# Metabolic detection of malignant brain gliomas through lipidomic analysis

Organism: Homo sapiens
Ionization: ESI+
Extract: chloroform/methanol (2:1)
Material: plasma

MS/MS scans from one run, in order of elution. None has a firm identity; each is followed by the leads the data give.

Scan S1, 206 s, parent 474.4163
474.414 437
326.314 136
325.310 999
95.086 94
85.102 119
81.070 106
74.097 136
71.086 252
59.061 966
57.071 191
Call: Small ions: 95.086 C7H11+, 85.102 C6H13+, 81.070 C6H9+, 74.097 C4H12N+, 71.086 C5H11+, 59.061 C2H7N2+, 57.071 C4H9+.

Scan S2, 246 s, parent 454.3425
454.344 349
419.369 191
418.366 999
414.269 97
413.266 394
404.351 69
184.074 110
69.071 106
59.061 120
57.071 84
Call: Losses from the precursor: HCl to 418.366. Small ions: 69.071 C5H9+, 59.061 C2H7N2+, 57.071 C4H9+.

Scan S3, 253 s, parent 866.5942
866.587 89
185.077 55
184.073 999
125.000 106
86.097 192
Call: Tentatively the lipid PC 40:6;O2 (C48H84NO10P, [M+H]+).
Assigned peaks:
86.097 = C5H12N+
125.000 = C2H6O4P+
866.587 = precursor

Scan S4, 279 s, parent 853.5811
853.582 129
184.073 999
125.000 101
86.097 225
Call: Best ion formula, uncertain: C45H84NNaO10P+. What was isolated is the M+1 isotope of that ion.

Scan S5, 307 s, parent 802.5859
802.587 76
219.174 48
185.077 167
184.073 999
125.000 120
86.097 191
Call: Best ion formula, uncertain: C44H83NO9P+. What was isolated is the M+2 isotope of that ion.

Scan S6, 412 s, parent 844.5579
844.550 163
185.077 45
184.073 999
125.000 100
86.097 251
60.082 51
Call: Small ions: 86.097 C5H12N+, 60.082 C3H10N+.

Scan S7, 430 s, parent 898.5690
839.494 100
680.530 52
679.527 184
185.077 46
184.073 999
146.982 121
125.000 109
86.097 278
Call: Losses from the precursor: C3H9N to 839.494. Small ions: 86.097 C5H12N+.

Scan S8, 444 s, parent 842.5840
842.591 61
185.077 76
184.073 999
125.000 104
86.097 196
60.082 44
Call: Tentatively the lipid PC 38:4;O2 (C46H84NO10P, [M+H]+).
Assigned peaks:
60.082 = C3H10N+
86.097 = C5H12N+
125.000 = C2H6O4P+
842.591 = precursor

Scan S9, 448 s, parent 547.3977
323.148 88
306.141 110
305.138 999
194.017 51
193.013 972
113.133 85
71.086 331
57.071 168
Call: Ion C33H55O6+, likely [M+H]+ of C33H54O6; structure open. Likely class: Benzene and substituted derivatives.
Assigned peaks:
57.071 = C4H9+
71.086 = C5H11+
113.133 = C8H17+
193.013 = C9H5O5+
305.138 = C17H21O5+
323.148 = C17H23O6+
Candidates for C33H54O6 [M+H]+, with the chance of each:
0.30 Tris(2-ethylhexyl)trimellitate, CCCCC(CC)COC(=O)c1ccc(C(=O)OCC(CC)CCCC)c(C(=O)OCC(CC)CCCC)c1
0.12 tris(6-methylheptyl) benzene-1,2,4-tricarboxylate, CC(C)CCCCCOC(=O)c1ccc(C(=O)OCCCCCC(C)C)c(C(=O)OCCCCCC(C)C)c1
0.11 trioctyl benzene-1,2,4-tricarboxylate, CCCCCCCCOC(=O)c1ccc(C(=O)OCCCCCCCC)c(C(=O)OCCCCCCCC)c1
0.04 tris(2-ethylhexyl) benzene-1,2,3-tricarboxylate, CCCCC(CC)COC(=O)c1cccc(C(=O)OCC(CC)CCCC)c1C(=O)OCC(CC)CCCC
0.04 tris(6-methylheptyl) benzene-1,2,3-tricarboxylate, CC(C)CCCCCOC(=O)c1cccc(C(=O)OCCCCCC(C)C)c1C(=O)OCCCCCC(C)C
0.39 other

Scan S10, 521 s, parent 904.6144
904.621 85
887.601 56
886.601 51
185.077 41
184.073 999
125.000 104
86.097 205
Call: Ion C51H87NO10P+, likely [M+H]+ of C51H86NO10P; structure open. Likely class: Glycerophospholipids.
Assigned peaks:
86.097 = C5H12N+
125.000 = C2H6O4P+
886.601 = C51H85NO9P+
Candidates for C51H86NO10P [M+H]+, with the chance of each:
0.08 CCCCCCC=CCC=CCC=CCCCCCCCCC(=O)OCC(COP(=O)([O-])OCC[N+](C)(C)C)OC(=O)CCCC=CCC1C=CC(=O)C1C=CC(O)CCCCC
0.06 CCCCCCC=CCC=CCC=CCCCCCCCCC(=O)OC(COC(=O)CCCC=CCC1C=CC(=O)C1C=CC(O)CCCCC)COP(=O)([O-])OCC[N+](C)(C)C
0.86 other

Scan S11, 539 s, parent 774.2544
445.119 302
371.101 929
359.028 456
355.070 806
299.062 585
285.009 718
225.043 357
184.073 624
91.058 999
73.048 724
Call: Likely siloxane background ion.

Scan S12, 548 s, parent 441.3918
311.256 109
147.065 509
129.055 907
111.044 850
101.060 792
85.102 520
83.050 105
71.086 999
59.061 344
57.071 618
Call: Ion C27H53O4+, likely [M+H]+ of C27H52O4; structure open. Likely class: Fatty Acyls.
Assigned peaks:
57.071 = C4H9+
71.086 = C5H11+
83.050 = C5H7O+
85.102 = C6H13+
101.060 = C5H9O2+
111.044 = C6H7O2+
129.055 = C6H9O3+
147.065 = C6H11O4+
Candidates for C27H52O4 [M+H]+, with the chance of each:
0.14 CCCCCCCCCCCCCOC(=O)CCCCC(=O)OCCCCCCCC (in silico)
0.86 other

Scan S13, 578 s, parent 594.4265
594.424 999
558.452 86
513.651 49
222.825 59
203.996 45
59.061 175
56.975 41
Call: Losses from the precursor: HCl to 558.452. Small ions: 59.061 C2H7N2+.

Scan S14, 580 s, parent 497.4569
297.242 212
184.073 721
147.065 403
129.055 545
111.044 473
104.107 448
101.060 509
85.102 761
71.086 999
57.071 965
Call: Small ions: 104.107 C5H14NO+, 85.102 C6H13+, 71.086 C5H11+, 57.071 C4H9+. Possible markers: 104.107 (choline).

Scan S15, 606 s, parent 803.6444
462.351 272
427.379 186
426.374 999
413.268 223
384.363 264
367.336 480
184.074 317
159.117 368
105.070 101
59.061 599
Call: Small ions: 159.117 C12H15+, 105.070 C8H9+, 59.061 C2H7N2+.

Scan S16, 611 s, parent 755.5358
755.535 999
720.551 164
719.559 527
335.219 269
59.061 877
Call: Losses from the precursor: HCl to 719.559. Small ions: 59.061 C2H7N2+.

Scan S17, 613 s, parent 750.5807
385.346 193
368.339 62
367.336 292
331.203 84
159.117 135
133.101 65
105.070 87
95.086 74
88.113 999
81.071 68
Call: Small ions: 159.117 C12H15+, 105.070 C8H9+, 95.086 C7H11+, 88.113 C5H14N+, 81.071 C6H9+.

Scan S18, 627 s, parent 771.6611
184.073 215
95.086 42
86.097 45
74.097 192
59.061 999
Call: Small ions: 74.097 C4H12N+, 59.061 C2H7N2+.

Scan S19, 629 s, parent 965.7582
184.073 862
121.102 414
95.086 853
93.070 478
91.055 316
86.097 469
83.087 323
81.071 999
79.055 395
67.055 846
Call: Small ions: 121.102 C9H13+, 95.086 C7H11+, 93.070 C7H9+, 91.055 C7H7+, 86.097 C5H12N+, 83.087 C6H11+, 81.071 C6H9+, 79.055 C6H7+, 67.055 C5H7+. Possible markers: 91.055 (benzyl or tropylium).

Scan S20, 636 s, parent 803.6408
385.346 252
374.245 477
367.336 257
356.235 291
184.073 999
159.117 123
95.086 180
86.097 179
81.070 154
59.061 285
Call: Small ions: 95.086 C7H11+, 86.097 C5H12N+, 81.070 C6H9+, 59.061 C2H7N2+.

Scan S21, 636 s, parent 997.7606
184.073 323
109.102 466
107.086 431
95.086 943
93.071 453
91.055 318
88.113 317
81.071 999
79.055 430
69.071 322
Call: Small ions: 109.102 C8H13+, 107.086 C8H11+, 95.086 C7H11+, 93.071 C7H9+, 91.055 C7H7+, 88.113 C5H14N+, 81.071 C6H9+, 79.055 C6H7+, 69.071 C5H9+. Possible markers: 91.055 (benzyl or tropylium).

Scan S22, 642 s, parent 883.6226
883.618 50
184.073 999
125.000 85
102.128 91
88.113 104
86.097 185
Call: Small ions: 102.128 C6H16N+, 88.113 C5H14N+, 86.097 C5H12N+.

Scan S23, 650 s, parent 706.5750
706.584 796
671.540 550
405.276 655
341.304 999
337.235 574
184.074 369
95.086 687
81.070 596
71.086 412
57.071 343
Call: Losses from the precursor: H2O + NH3 to 671.540. Small ions: 95.086 C7H11+, 81.070 C6H9+, 71.086 C5H11+, 57.071 C4H9+.

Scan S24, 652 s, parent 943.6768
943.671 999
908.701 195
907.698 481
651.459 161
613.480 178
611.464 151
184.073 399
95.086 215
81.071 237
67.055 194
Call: Small ions: 95.086 C7H11+, 81.071 C6H9+, 67.055 C5H7+.

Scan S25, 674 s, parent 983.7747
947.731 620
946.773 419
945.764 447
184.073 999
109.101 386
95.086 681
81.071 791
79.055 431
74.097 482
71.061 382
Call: Small ions: 109.101 C8H13+, 95.086 C7H11+, 81.071 C6H9+, 79.055 C6H7+, 74.097 C4H12N+, 71.061 C3H7N2+.

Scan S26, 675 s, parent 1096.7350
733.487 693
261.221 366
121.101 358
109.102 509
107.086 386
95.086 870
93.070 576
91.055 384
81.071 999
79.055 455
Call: Small ions: 121.101 C9H13+, 109.102 C8H13+, 107.086 C8H11+, 95.086 C7H11+, 93.070 C7H9+, 91.055 C7H7+, 81.071 C6H9+, 79.055 C6H7+. Possible markers: 91.055 (benzyl or tropylium).

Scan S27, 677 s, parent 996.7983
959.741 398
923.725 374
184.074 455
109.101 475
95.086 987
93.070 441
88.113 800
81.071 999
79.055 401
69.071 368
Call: Small ions: 109.101 C8H13+, 95.086 C7H11+, 93.070 C7H9+, 88.113 C5H14N+, 81.071 C6H9+, 79.055 C6H7+, 69.071 C5H9+.

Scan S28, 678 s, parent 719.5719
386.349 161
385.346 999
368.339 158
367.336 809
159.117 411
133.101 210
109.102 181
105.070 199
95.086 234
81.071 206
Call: Tentative formulas, best first: C39H80N2O7P+ (score 0.09, explains 100%); C39H79N2O9+ (score 0.08, explains 100%). Small ions: 159.117 C12H15+, 133.101 C10H13+, 109.102 C8H13+, 105.070 C8H9+, 95.086 C7H11+, 81.071 C6H9+.

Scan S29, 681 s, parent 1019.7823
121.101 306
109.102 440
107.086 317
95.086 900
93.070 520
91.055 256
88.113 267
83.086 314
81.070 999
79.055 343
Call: Small ions: 121.101 C9H13+, 109.102 C8H13+, 107.086 C8H11+, 95.086 C7H11+, 93.070 C7H9+, 91.055 C7H7+, 88.113 C5H14N+, 83.086 C6H11+, 81.070 C6H9+, 79.055 C6H7+. Possible markers: 91.055 (benzyl or tropylium).

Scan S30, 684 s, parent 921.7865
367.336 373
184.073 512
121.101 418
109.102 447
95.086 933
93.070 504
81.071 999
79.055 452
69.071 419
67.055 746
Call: Small ions: 121.101 C9H13+, 109.102 C8H13+, 95.086 C7H11+, 93.070 C7H9+, 81.071 C6H9+, 79.055 C6H7+, 69.071 C5H9+, 67.055 C5H7+.

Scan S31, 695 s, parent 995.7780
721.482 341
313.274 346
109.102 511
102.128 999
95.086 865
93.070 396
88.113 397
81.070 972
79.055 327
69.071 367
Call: Small ions: 109.102 C8H13+, 102.128 C6H16N+, 95.086 C7H11+, 93.070 C7H9+, 88.113 C5H14N+, 81.070 C6H9+, 79.055 C6H7+, 69.071 C5H9+.

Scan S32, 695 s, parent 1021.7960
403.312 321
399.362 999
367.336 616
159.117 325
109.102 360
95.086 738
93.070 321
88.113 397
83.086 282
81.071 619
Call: Small ions: 159.117 C12H15+, 109.102 C8H13+, 95.086 C7H11+, 93.070 C7H9+, 88.113 C5H14N+, 83.086 C6H11+, 81.071 C6H9+.

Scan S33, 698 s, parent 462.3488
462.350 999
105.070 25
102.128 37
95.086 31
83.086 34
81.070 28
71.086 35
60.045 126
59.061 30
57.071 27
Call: Small ions: 105.070 C8H9+, 102.128 C6H16N+, 95.086 C7H11+, 83.086 C6H11+, 81.070 C6H9+, 71.086 C5H11+, 60.045 C2H6NO+, 59.061 C2H7N2+, 57.071 C4H9+.

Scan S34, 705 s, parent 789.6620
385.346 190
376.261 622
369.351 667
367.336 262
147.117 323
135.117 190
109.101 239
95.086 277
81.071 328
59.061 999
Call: Small ions: 135.117 C10H15+, 109.101 C8H13+, 95.086 C7H11+, 81.071 C6H9+, 59.061 C2H7N2+.
